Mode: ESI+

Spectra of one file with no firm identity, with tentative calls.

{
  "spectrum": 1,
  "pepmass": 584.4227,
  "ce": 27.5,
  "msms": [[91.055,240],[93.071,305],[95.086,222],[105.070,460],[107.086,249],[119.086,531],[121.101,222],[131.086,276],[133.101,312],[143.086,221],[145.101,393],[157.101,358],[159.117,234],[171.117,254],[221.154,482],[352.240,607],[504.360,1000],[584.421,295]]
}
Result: Small ions: 171.117 C13H15+, 159.117 C12H15+, 157.101 C12H13+, 145.101 C11H13+, 143.086 C11H11+, 133.101 C10H13+, 131.086 C10H11+, 121.101 C9H13+, 119.086 C9H11+, 107.086 C8H11+, 105.070 C8H9+, 95.086 C7H11+, 93.071 C7H9+, 91.055 C7H7+. Ranked ion formulas (unconfirmed): C36H59NO3P+, score 0.10. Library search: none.

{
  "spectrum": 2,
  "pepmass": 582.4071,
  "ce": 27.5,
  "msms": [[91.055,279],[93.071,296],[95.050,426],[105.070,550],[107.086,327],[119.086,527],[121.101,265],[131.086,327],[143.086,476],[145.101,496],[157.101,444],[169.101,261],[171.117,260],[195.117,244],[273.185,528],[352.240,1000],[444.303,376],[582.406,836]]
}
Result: Small ions: 171.117 C13H15+, 169.101 C13H13+, 157.101 C12H13+, 145.101 C11H13+, 143.086 C11H11+, 131.086 C10H11+, 121.101 C9H13+, 119.086 C9H11+, 107.086 C8H11+, 105.070 C8H9+, 95.050 C6H7O+, 93.071 C7H9+, 91.055 C7H7+. Ranked ion formulas (unconfirmed): C36H57NO3P+, score 0.08. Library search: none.

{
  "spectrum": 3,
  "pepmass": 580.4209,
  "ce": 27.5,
  "msms": [[55.055,156,"C4H7+"],[67.055,450,"C5H7+"],[69.071,203,"C5H9+"],[79.055,236,"C6H7+"],[81.071,439,"C6H9+"],[83.086,134,"C6H11+"],[91.055,120,"C7H7+"],[93.070,286,"C7H9+"],[95.086,461,"C7H11+"],[107.086,207,"C8H11+"],[121.102,126,"C9H13+"],[135.117,271,"C10H15+"],[145.101,158,"C11H13+"],[163.112,334,"C11H15O+"],[227.128,398,"C12H19O4+"],[283.154,390,"C15H23O5+"],[337.274,1000,"C21H37O3+"],[545.384,591,"C33H53O6+"]]
}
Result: Tentative composition C33H58NO7+.

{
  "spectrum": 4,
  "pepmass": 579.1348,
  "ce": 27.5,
  "msms": [[245.044,38],[273.040,54,"C14H9O6+"],[287.055,76,"C15H11O6+"],[301.035,166,"C15H9O7+"],[315.050,59,"C16H11O7+"],[316.058,376,"C16H12O7+•"],[331.081,1000,"C17H15O7+"],[579.135,33,"precursor"]]
}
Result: Likely tricin 7-(6-malonylglucoside), COc1cc(-c2cc(=O)c3c(O)cc(OC4OC(COC(=O)CC(=O)O)C(O)C(O)C4O)cc3o2)cc(OC)c1O or a close isomer (C26H26O15, [M+H]+).
Structure candidates, most likely first: COc1cc(-c2[o+]c3cc(O)cc(O)c3cc2OC2OC(COC(=O)CC(=O)O)C(O)C(O)C2O)cc(OC)c1O as [M]+, p=0.19; tricin 7-(6-malonylglucoside), COc1cc(-c2cc(=O)c3c(O)cc(OC4OC(COC(=O)CC(=O)O)C(O)C(O)C4O)cc3o2)cc(OC)c1O as [M+H]+, p=0.10; not listed, p=0.71

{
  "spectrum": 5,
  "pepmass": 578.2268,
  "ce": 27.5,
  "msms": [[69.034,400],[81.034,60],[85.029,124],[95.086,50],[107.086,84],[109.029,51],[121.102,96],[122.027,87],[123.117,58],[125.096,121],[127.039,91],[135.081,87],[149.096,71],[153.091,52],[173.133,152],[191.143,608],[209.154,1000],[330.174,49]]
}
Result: Small ions: 173.133 C13H17+, 149.096 C10H13O+, 135.081 C9H11O+, 127.039 C6H7O3+, 125.096 C8H13O+, 123.117 C9H15+, 121.102 C9H13+, 109.029 C6H5O2+, 107.086 C8H11+, 85.029 C4H5O2+, 81.034 C5H5O+. Formula: undetermined. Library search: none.

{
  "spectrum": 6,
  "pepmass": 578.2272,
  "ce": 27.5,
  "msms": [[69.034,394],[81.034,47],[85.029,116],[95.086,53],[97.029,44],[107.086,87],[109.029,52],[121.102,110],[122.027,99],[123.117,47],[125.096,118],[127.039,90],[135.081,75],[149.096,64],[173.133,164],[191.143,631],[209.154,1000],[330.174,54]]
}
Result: Small ions: 173.133 C13H17+, 149.096 C10H13O+, 135.081 C9H11O+, 127.039 C6H7O3+, 125.096 C8H13O+, 121.102 C9H13+, 109.029 C6H5O2+, 107.086 C8H11+, 95.086 C7H11+, 85.029 C4H5O2+. Formula: undetermined. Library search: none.

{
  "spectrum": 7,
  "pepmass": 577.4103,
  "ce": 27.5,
  "msms": [[55.055,355,"C4H7+"],[67.055,885,"C5H7+"],[69.071,304,"C5H9+"],[79.055,713,"C6H7+"],[81.071,1000,"C6H9+"],[91.055,552,"C7H7+"],[93.071,723,"C7H9+"],[95.086,660,"C7H11+"],[105.070,604,"C8H9+"],[107.086,449,"C8H11+"],[109.102,335,"C8H13+"],[119.086,476,"C9H11+"],[121.101,379,"C9H13+"],[131.086,383,"C10H11+"],[133.101,303,"C10H13+"],[267.159,276,"C15H23O4+"],[527.373,920,"C33H51O5+"],[545.385,746,"C33H53O6+"]]
}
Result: C34H57O7+; most likely C34H56O7 as [M+H]+. No structure assigned.

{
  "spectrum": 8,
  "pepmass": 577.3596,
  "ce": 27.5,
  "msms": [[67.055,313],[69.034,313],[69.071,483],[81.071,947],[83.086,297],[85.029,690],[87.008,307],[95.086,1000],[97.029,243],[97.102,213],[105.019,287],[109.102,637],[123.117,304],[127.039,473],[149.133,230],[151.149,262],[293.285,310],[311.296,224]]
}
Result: Small ions: 151.149 C11H19+, 149.133 C11H17+, 127.039 C6H7O3+, 123.117 C9H15+, 109.102 C8H13+, 105.019 C3H5O4+, 97.102 C7H13+, 97.029 C5H5O2+, 95.086 C7H11+, 87.008 C3H3O3+. Formula: undetermined. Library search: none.

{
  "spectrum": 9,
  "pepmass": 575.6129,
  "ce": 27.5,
  "msms": [[55.055,334,"C4H7+"],[57.071,745,"C4H9+"],[67.055,600,"C5H7+"],[69.071,630,"C5H9+"],[71.086,589,"C5H11+"],[79.055,139,"C6H7+"],[81.071,1000,"C6H9+"],[83.086,517,"C6H11+"],[85.102,348,"C6H13+"],[93.070,145,"C7H9+"],[95.086,956,"C7H11+"],[97.102,433,"C7H13+"],[109.102,544,"C8H13+"],[111.117,322,"C8H15+"],[123.117,282,"C9H15+"],[125.133,139,"C9H17+"],[482.393,200],[557.604,116,"C40H77+"]]
}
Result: Tentative composition C40H79O+.

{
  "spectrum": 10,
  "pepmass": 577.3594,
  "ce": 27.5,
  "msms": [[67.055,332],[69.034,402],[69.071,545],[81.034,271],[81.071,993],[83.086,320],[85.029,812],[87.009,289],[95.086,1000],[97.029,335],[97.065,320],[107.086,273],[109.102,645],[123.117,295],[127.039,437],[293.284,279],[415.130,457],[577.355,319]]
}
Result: Small ions: 127.039 C6H7O3+, 123.117 C9H15+, 109.102 C8H13+, 107.086 C8H11+, 97.065 C6H9O+, 97.029 C5H5O2+, 95.086 C7H11+, 85.029 C4H5O2+. Formula: undetermined. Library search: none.

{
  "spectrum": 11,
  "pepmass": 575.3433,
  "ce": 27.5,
  "msms": [[67.055,264,"C5H7+"],[69.071,407,"C5H9+"],[81.071,1000,"C6H9+"],[85.029,515,"C4H5O2+"],[85.066,432,"C5H9O+"],[93.071,370,"C7H9+"],[95.086,791,"C7H11+"],[99.081,349,"C6H11O+"],[107.086,390,"C8H11+"],[109.102,403,"C8H13+"],[121.102,379,"C9H13+"],[123.117,255,"C9H15+"],[127.039,255,"C6H7O3+"],[149.133,306,"C11H17+"],[177.164,258,"C13H21+"],[213.185,659,"C13H25O2+"],[309.279,351,"C20H37O2+"],[327.290,338,"C20H39O3+"]]
}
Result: C29H51O11+; most likely C29H50O11 as [M+H]+. No structure assigned. Likely class: Prenol lipids.

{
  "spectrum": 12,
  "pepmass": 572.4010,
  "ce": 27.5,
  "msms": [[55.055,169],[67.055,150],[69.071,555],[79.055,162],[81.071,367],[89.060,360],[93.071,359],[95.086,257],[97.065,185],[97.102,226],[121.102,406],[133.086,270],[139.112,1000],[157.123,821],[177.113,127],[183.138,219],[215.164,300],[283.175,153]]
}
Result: Small ions: 157.123 C9H17O2+, 139.112 C9H15O+, 133.086 C6H13O3+, 121.102 C9H13+, 97.102 C7H13+, 97.065 C6H9O+, 95.086 C7H11+, 93.071 C7H9+, 89.060 C4H9O2+, 81.071 C6H9+. Formula: undetermined. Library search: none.

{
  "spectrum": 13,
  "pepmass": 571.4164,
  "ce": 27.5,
  "msms": [[57.071,1000,"C4H9+"],[59.050,358,"C3H7O+"],[71.086,824,"C5H11+"],[72.058,67],[72.082,72],[85.102,587,"C6H13+"],[87.045,81,"C4H7O2+"],[89.060,170],[90.019,225],[95.086,68,"C7H11+"],[99.117,125,"C7H15+"],[103.076,62,"C5H11O2+"],[117.091,95,"C6H13O2+"],[133.086,70],[155.179,91,"C11H23+"],[213.221,134,"C14H29O+"],[271.262,71],[420.368,67]]
}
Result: Tentative composition C30H60NaO8+. The call may need more than this one scan.
Structure candidates for C30H60O8 [M+Na]+, most likely first: CCCCCCCCCCCCCCCCCC(=O)OCCOCCOCCOCCOCCOCCO, p=0.11; not listed, p=0.89

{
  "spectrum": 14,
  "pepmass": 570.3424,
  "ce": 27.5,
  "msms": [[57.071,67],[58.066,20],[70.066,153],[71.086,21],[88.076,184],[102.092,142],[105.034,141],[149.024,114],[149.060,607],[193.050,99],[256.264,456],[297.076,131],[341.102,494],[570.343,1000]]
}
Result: Ranked ion formulas (unconfirmed): C33H48NO7+, score 0.73. Under C33H48NO7+: fragment formulas: 341.102 C19H17O6+, 297.076 C17H13O5+, 256.264 C16H34NO+, 193.050 C10H9O4+, 149.060 C9H9O2+, 149.024 C8H5O3+, 105.034 C7H5O+, 102.092 C5H12NO+, 88.076 C4H10NO+, 70.066 C4H8N+, 57.071 C4H9+. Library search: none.

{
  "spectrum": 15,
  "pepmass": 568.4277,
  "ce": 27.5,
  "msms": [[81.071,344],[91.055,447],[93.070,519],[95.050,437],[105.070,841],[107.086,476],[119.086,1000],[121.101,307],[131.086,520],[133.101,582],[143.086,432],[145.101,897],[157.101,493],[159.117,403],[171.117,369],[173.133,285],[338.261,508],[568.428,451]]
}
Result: Small ions: 173.133 C13H17+, 171.117 C13H15+, 159.117 C12H15+, 157.101 C12H13+, 145.101 C11H13+, 143.086 C11H11+, 133.101 C10H13+, 131.086 C10H11+, 121.101 C9H13+, 119.086 C9H11+, 107.086 C8H11+, 105.070 C8H9+, 95.050 C6H7O+, 93.070 C7H9+, 91.055 C7H7+, 81.071 C6H9+. Ranked ion formulas (unconfirmed): C36H59NO2P+, score 0.15. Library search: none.

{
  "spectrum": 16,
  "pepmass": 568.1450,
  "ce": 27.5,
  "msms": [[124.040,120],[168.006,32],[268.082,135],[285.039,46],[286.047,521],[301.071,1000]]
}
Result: Ranked ion formulas (unconfirmed): C28H26NO12+, score 0.78. Under C28H26NO12+: fragment formulas: 301.071 C16H13O6+, 285.039 C15H9O6+, 268.082 C12H14NO6+, 124.040 C6H6NO2+. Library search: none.

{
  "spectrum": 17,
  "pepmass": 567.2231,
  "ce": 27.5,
  "msms": [[91.055,114,"C7H7+"],[105.071,103,"C8H9+"],[107.050,135,"C7H7O+"],[137.060,121,"C8H9O2+"],[147.044,103,"C9H7O2+"],[153.055,396,"C8H9O3+"],[161.060,158,"C10H9O2+"],[167.071,1000,"C9H11O3+"],[175.076,214,"C11H11O2+"],[187.076,242,"C12H11O2+"],[249.092,99,"C17H13O2+"],[286.047,172,"C15H10O6+•"],[301.071,362,"C16H13O6+"],[307.097,175,"C19H15O4+"],[339.123,550,"C20H19O5+"],[341.139,231,"C20H21O5+"],[351.123,274,"C21H19O5+"],[353.139,123,"C21H21O5+"]]
}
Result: Tentative composition C31H35O10+.

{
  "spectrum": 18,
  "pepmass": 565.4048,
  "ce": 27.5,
  "msms": [[67.055,411,"C5H7+"],[81.071,423,"C6H9+"],[91.055,354,"C7H7+"],[93.071,533,"C7H9+"],[95.086,517,"C7H11+"],[105.070,819,"C8H9+"],[107.086,439,"C8H11+"],[109.102,537,"C8H13+"],[119.086,1000,"C9H11+"],[121.102,647,"C9H13+"],[133.102,571,"C10H13+"],[135.117,345,"C10H15+"],[143.086,342,"C11H11+"],[145.101,525,"C11H13+"],[157.101,612,"C12H13+"],[175.148,406,"C13H19+"],[299.202,479,"C20H27O2+"],[565.405,815,"precursor"]]
}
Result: [M+H]+ of C40H52O2; a weak lead is CC(C#CC1=C(C)CC(O)CC1(C)C)=CC=CC(C)=CC=CC=C(C)C=CC=C(C)C#CC1C(C)=CC(O)CC1(C)C or something close to it.
Structure candidates, most likely first: violaxanthin, CC(C=CC=C(C)C=CC12OC1(C)CC(O)CC2(C)C)=CC=CC=C(C)C=CC=C(C)C=CC12OC1(C)CC(O)CC2(C)C as [M+H-2H2O]+, p=0.05; CC(C#CC1=C(C)CC(O)CC1(C)C)=CC=CC(C)=CC=CC=C(C)C=CC=C(C)C#CC1C(C)=CC(O)CC1(C)C as [M+H]+, p=0.05; not listed, p=0.90

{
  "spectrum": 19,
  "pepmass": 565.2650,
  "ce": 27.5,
  "msms": [[89.039,47,"C7H5+"],[117.034,144,"C8H5O+"],[137.060,31],[145.029,413,"C9H5O2+"],[149.060,47,"C9H9O2+"],[177.055,1000,"C10H9O3+"],[207.066,35],[209.154,31],[339.109,59,"C16H19O8+"]]
}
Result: C29H41O11+; most likely C29H40O11 as [M+H]+. No structure assigned.

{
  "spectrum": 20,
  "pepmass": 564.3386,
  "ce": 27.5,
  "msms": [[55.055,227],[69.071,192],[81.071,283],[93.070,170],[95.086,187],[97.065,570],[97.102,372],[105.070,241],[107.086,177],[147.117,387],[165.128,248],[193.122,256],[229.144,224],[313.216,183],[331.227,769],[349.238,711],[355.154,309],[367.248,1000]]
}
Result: Small ions: 165.128 C11H17O+, 147.117 C11H15+, 107.086 C8H11+, 105.070 C8H9+, 97.102 C7H13+, 97.065 C6H9O+, 95.086 C7H11+, 93.070 C7H9+, 81.071 C6H9+. Formula: undetermined. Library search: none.

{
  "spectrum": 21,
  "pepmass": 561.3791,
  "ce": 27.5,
  "msms": [[55.055,340,"C4H7+"],[67.055,581,"C5H7+"],[79.055,420,"C6H7+"],[81.071,571,"C6H9+"],[91.055,365,"C7H7+"],[93.070,460,"C7H9+"],[95.086,426,"C7H11+"],[97.102,196,"C7H13+"],[105.070,327,"C8H9+"],[107.086,322,"C8H11+"],[109.102,193,"C8H13+"],[119.086,245,"C9H11+"],[121.102,193,"C9H13+"],[131.086,284,"C10H11+"],[145.101,206,"C11H13+"],[227.128,224,"C12H19O4+"],[543.368,1000,"C33H51O6+"],[561.378,560,"precursor"]]
}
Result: C33H53O7+; most likely C33H52O7 as [M+H]+. No structure assigned.

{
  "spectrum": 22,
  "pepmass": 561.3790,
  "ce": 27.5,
  "msms": [[55.055,395,"C4H7+"],[67.055,647,"C5H7+"],[79.055,483,"C6H7+"],[81.071,609,"C6H9+"],[91.055,380,"C7H7+"],[93.071,435,"C7H9+"],[95.086,359,"C7H11+"],[97.102,269,"C7H13+"],[105.070,303,"C8H9+"],[107.086,344,"C8H11+"],[109.102,235,"C8H13+"],[119.086,273,"C9H11+"],[125.096,230,"C8H13O+"],[131.086,297,"C10H11+"],[145.101,235,"C11H13+"],[227.128,288,"C12H19O4+"],[543.369,1000,"C33H51O6+"],[561.379,540,"precursor"]]
}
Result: C33H53O7+; most likely C33H52O7 as [M+H]+. No structure assigned.

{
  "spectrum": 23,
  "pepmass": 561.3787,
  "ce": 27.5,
  "msms": [[55.055,369,"C4H7+"],[67.055,560,"C5H7+"],[79.055,419,"C6H7+"],[81.071,608,"C6H9+"],[91.055,363,"C7H7+"],[93.070,457,"C7H9+"],[95.086,356,"C7H11+"],[97.102,278,"C7H13+"],[105.070,338,"C8H9+"],[107.086,324,"C8H11+"],[109.102,202,"C8H13+"],[119.086,223,"C9H11+"],[125.096,215,"C8H13O+"],[131.086,302,"C10H11+"],[145.101,236,"C11H13+"],[227.128,287,"C12H19O4+"],[543.369,1000,"C33H51O6+"],[561.379,530,"precursor"]]
}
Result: C33H53O7+; most likely C33H52O7 as [M+H]+. No structure assigned.

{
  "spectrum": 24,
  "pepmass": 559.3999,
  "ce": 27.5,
  "msms": [[55.055,288,"C4H7+"],[67.055,897,"C5H7+"],[79.055,905,"C6H7+"],[81.071,775,"C6H9+"],[91.055,693,"C7H7+"],[93.071,1000,"C7H9+"],[95.050,203,"C6H7O+"],[95.086,544,"C7H11+"],[105.070,506,"C8H9+"],[107.086,312,"C8H11+"],[119.086,327,"C9H11+"],[121.102,195,"C9H13+"],[147.117,421,"C11H15+"],[171.117,246,"C13H15+"],[207.138,273,"C13H19O2+"],[281.175,496,"C16H25O4+"],[335.258,581,"C21H35O3+"],[541.390,894,"C34H53O5+"]]
}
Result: Tentative composition C34H55O6+.

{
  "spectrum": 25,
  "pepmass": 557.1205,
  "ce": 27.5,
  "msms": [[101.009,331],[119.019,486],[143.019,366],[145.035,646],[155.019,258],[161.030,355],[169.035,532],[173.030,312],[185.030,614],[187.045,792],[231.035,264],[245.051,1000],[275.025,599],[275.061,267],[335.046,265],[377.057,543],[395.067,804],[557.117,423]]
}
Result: Neutral losses: C6H10O5 to 395.067, C6H12O6 to 377.057. Formula: undetermined. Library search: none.
